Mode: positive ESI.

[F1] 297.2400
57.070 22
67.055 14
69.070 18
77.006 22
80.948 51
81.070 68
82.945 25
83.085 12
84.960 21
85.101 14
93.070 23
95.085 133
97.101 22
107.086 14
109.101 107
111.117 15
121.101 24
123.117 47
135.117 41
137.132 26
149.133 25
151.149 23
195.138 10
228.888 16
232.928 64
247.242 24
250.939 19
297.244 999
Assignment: Formula: undetermined. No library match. Retention 4.9 min.

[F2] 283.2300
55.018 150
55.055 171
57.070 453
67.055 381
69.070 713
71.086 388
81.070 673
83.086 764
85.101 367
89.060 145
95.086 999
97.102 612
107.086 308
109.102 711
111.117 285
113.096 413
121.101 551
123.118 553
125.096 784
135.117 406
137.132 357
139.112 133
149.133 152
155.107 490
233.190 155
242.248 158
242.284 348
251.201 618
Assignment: Formula: undetermined. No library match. Retention 4.9 min.

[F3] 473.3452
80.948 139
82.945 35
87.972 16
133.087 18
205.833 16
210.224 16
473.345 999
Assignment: Ion formula C24H50NaO7+; adduct and structure open. Another ion of the same compound would help confirm this. Retention 4.9 min.

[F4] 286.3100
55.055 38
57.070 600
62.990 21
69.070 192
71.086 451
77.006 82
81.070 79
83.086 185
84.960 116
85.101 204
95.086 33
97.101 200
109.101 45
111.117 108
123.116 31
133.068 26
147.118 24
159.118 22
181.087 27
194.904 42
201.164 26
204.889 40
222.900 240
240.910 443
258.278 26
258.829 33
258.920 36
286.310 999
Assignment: Fragment formulas: 85.101 C6H13+, 71.086 C5H11+, 57.070 C4H9+. Best ion formula, uncertain: C18H40NO+. Retention 4.9 min.

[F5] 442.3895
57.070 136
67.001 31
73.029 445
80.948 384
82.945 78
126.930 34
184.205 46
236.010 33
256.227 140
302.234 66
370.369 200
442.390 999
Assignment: Best ion formula, uncertain: C26H52NO4+. A better scan would help confirm this. Retention 4.9 min.

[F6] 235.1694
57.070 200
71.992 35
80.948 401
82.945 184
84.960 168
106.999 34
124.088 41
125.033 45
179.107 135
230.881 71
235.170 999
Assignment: Neutral losses: C4H8 to 179.107. Assigned ions: 179.107 C11H15O2+, 57.070 C4H9+. Best ion formula, uncertain: C15H23O2+. Retention 4.9 min.

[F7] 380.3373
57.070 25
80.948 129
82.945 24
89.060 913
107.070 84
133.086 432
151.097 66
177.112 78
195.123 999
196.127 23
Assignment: [M+NH4]+ of C20H42O5; a weak lead is 3,6,9,12-Tetraoxatetracosan-1-ol, CCCCCCCCCCCCOCCOCCOCCOCCO or something close to it. Retention 4.9 min.
Possible structures for C20H42O5 [M+NH4]+ (probability): 0.69 3,6,9,12-Tetraoxatetracosan-1-ol, CCCCCCCCCCCCOCCOCCOCCOCCO | 0.09 2-[2-[2-(2-dodecan-2-yloxyethoxy)ethoxy]ethoxy]ethanol, CCCCCCCCCCC(C)OCCOCCOCCOCCO | 0.06 2-[2-[2-(2-dodecan-3-yloxyethoxy)ethoxy]ethoxy]ethanol, CCCCCCCCCC(CC)OCCOCCOCCOCCO | 0.16 other

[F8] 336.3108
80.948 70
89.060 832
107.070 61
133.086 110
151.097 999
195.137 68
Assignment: Fragments: 151.097 C6H15O4+, 107.070 C4H11O3+. Likely Triethylene Glycol Monododecyl Ether, CCCCCCCCCCCCOCCOCCOCCO or a close isomer (C18H38O4, [M+NH4]+). Class: Organooxygen compounds. Retention 4.9 min.
Possible structures for C18H38O4 [M+NH4]+ (probability): 0.78 Triethylene Glycol Monododecyl Ether, CCCCCCCCCCCCOCCOCCOCCO | 0.05 2-[2-(2-dodecan-2-yloxyethoxy)ethoxy]ethanol, CCCCCCCCCCC(C)OCCOCCOCCO | 0.04 2-[2-(2-dodecan-3-yloxyethoxy)ethoxy]ethanol, CCCCCCCCCC(CC)OCCOCCOCCO | 0.13 other

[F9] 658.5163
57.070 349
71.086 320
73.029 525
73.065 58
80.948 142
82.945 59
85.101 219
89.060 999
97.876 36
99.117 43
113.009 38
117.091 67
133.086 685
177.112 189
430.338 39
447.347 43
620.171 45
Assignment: Formula: undetermined. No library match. Retention 4.9 min.

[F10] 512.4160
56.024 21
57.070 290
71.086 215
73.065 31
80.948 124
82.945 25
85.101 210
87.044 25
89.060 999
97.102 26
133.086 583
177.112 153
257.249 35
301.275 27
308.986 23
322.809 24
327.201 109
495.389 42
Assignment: Assigned ions: 133.086 C6H13O3+, 89.060 C4H9O2+. [M+NH4]+ of C26H54O8; a weak lead is Dodecylheptaglycol, CCCCCCCCCCCCOCCOCCOCCOCCOCCOCCOCCO or something close to it. Retention 4.9 min.
Possible structures for C26H54O8 [M+NH4]+ (probability): 0.53 Dodecylheptaglycol, CCCCCCCCCCCCOCCOCCOCCOCCOCCOCCOCCO | 0.47 other

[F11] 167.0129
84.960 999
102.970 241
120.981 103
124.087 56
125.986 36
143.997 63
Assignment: Reads as calcium adduct ion (CaC5H7N2O2+). Retention 5.0 min.

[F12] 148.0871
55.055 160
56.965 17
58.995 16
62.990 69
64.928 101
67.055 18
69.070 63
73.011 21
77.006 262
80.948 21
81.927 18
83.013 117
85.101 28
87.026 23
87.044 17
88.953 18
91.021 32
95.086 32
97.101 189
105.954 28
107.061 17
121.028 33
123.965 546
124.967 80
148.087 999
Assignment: Best ion formula, uncertain: C7H15OS+. What was isolated is the M+1 isotope of that ion. Retention 5.0 min.

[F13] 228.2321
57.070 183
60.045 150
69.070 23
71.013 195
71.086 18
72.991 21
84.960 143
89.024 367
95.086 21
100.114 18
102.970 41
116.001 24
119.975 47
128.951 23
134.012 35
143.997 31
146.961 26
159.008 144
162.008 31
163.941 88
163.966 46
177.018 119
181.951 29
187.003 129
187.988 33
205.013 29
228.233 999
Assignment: Best ion formula, uncertain: C14H30NO+. Retention 5.0 min.

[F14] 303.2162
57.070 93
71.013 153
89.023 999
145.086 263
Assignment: Tentatively dibutyl 2-butoxybutanedioate, CCCCOC(=O)CC(OCCCC)C(=O)OCCCC (C16H30O5, [M+H]+). Retention 5.0 min.
Possible structures for C16H30O5 [M+H]+ (probability): 0.60 dibutyl 2-butoxybutanedioate, CCCCOC(=O)CC(OCCCC)C(=O)OCCCC | 0.09 bis(2-methylpropyl) 2-(2-methylpropoxy)butanedioate, CC(C)COC(=O)CC(OCC(C)C)C(=O)OCC(C)C | 0.31 other

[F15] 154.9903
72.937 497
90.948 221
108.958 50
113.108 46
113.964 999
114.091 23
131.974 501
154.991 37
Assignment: Likely inorganic or metal-containing ion. Retention 5.0 min.

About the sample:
Source given for the study: environmental samples
Acquired on: Q Exactive
Preparation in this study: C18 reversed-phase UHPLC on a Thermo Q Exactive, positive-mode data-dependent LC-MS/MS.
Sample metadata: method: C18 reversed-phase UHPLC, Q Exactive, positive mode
Data set: EMP 500 Metabolomics
